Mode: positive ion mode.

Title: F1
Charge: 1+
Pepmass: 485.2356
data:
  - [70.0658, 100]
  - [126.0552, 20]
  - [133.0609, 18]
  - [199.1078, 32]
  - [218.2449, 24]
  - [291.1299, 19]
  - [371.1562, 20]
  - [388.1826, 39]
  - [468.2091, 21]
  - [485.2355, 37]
Small ions: 126.0552 C6H8NO2+, 70.0658 C4H8N+. Often a marker: 70.0658 (proline immonium); isomers are possible. No formula scored well. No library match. Retention time: 3.3 min.

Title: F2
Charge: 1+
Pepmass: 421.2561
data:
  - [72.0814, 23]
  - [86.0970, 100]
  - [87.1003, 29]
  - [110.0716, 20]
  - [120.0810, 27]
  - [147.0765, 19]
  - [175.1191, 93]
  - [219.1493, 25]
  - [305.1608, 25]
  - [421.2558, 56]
Small ions: 147.0765 C5H11N2O3+, 120.0810 C8H10N+, 110.0716 C5H8N3+, 86.0970 C5H12N+, 72.0814 C4H10N+. Often a marker: 120.0810 (phenylalanine immonium), 110.0716 (histidine immonium), 86.0970 (leucine or isoleucine immonium); isomers are possible. Formula candidates: C20H33N6O4+, score 0.40. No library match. Retention time: 3.4 min.

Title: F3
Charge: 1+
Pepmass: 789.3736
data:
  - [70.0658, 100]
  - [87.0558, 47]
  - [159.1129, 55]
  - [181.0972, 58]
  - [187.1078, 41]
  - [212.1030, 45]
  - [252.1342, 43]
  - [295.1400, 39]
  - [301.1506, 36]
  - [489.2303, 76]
Small ions: 87.0558 C3H7N2O+, 70.0658 C4H8N+. Often a marker: 70.0658 (proline immonium); isomers are possible. No formula scored well. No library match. Retention time: 3.2 min.

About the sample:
Organism: Vipera
MS platform: Q Exactive HF
Study design: Top-down proteomics of venoms from twelve Turkish viper species. Each venom was analysed native and after reduction with TCEP to characterise venom proteoforms including disulfide-bonded ones.
Preparation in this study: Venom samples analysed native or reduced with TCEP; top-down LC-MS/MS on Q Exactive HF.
Sample: material: venom; treatment: native (not reduced)
Data set: Top-down venomics of 12 turkish viper species
MassIVE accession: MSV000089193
